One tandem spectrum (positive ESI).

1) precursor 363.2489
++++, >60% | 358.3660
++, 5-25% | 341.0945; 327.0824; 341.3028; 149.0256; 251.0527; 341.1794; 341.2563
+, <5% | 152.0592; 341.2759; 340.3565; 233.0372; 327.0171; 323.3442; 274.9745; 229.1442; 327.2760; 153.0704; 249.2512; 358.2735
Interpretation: Best ion formula, uncertain: C20H36NaO4+. A better scan would help confirm this. Some main peaks are unassigned, so the spectrum may be mixed. tR 3.5 min.

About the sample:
Sample origin: Mus musculus
Genotype: Abca1/Abcg1 double knockout, rod specific
Material: retinal tissue
Time: 1 year old
Dataset: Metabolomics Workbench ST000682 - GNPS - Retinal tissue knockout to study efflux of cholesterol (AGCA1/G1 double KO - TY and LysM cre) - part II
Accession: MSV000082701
